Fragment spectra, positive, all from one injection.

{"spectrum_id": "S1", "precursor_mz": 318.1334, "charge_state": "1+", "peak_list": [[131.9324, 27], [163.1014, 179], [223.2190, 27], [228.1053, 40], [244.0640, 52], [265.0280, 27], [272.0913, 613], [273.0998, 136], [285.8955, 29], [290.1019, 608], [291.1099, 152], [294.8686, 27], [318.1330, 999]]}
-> C17H20NO5+; most likely C17H19NO5 as [M+H]+. No structure assigned. (p = 0.87). RT = 52 s.
Peak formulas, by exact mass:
  318.1330 = precursor
  291.1099 = C15H17NO5+•
  290.1019 = C15H16NO5+ (C2H4 lost)
  273.0998 = C15H15NO4+•
  272.0913 = C15H14NO4+ (C2H6O lost)

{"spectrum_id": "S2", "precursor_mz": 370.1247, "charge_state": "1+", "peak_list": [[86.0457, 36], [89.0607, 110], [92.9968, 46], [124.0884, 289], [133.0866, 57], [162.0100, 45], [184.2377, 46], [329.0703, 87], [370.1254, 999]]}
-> C18H21NNaO6+; most likely C18H21NO6 as [M+Na]+. No structure assigned. Another ion of the same compound would help confirm this. (p = 0.70). RT = 122 s.
Peak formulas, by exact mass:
  370.1254 = precursor
  133.0866 = C6H13O3+
  89.0607 = C4H9O2+

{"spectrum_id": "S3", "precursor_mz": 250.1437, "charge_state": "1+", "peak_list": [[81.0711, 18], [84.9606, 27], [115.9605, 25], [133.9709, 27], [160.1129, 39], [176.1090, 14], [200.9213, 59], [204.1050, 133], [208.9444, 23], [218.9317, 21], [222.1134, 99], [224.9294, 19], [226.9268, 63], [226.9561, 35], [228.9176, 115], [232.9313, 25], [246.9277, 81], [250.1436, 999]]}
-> Losses from the precursor: C2H4 to 222.1134. Fragments with one fitting formula: 160.1129 C11H14N+. Formula: undetermined. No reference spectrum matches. RT = 41 s

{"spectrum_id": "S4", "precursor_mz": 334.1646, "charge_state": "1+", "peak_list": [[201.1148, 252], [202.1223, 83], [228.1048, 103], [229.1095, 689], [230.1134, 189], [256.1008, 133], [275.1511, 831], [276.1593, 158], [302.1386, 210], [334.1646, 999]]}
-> Ion formula probably C18H24NO5+. (p = 0.70). RT = 137 s.
Peak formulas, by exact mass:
  334.1646 = precursor
  302.1386 = C17H20NO4+ (CH4O lost)
  276.1593 = C16H22NO3+ (C2H2O2 lost)
  229.1095 = C14H15NO2+•
  202.1223 = C13H16NO+ (C5H8O4 lost)
  201.1148 = C13H15NO+•

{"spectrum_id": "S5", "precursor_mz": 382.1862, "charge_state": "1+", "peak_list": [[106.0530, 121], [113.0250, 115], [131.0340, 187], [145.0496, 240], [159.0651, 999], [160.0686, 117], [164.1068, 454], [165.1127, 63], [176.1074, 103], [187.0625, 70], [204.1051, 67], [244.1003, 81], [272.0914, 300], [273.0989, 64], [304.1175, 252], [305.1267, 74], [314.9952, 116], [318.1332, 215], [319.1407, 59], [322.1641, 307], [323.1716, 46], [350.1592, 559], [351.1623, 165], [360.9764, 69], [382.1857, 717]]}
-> Candidate ion formulas, none certain: C19H28NO7+, score 0.54. Under C19H28NO7+: main product ions: 350.1592 C18H24NO6+, 318.1332 C17H20NO5+, 304.1175 C16H18NO5+, 176.1074 C11H14NO+, 164.1068 C10H14NO+, 159.0651 C7H11O4+, 145.0496 C6H9O4+, 131.0340 C5H7O4+. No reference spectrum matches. RT = 134 s

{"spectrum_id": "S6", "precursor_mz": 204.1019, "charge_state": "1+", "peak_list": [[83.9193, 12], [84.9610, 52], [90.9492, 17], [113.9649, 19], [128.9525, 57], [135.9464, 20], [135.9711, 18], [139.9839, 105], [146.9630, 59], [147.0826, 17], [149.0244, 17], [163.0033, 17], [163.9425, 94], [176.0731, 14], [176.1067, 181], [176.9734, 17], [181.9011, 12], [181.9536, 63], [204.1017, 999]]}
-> Ion formula probably C12H14NO2+. RT = 36 s

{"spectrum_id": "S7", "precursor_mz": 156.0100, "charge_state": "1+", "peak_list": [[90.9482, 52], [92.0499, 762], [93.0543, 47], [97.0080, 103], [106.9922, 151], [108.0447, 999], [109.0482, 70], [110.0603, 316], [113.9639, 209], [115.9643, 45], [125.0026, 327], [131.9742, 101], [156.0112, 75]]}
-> Losses from the precursor: C3H6 to 113.9639. Fragments with one fitting formula: 108.0447 C6H6NO+, 92.0499 C6H6N+. Formula: undetermined. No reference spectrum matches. RT = 130 s

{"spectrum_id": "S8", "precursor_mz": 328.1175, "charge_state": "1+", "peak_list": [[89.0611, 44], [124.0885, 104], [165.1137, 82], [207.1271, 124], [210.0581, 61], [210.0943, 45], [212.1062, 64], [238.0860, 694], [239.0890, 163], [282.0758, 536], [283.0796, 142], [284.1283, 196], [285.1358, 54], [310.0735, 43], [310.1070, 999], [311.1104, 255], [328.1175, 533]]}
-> Losses from the precursor: H2O to 310.1070, CO2 to 284.1283, C2H6O to 282.0758. Candidate ion formulas, none certain: C18H18NO5+, score 0.96. The first would be C18H17NO5 as [M+H]+. Under C18H18NO5+: fragment formulas: 310.1070 C18H16NO4+, 284.1283 C17H18NO3+, 282.0758 C16H12NO4+, 238.0860 C15H12NO2+. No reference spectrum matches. RT = 121 s

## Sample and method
Acquired on: Orbitrap (Q-Exactive)
Study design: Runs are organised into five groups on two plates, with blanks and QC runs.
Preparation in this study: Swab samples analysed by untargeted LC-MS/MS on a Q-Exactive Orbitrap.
Sample: run type: pooled QC
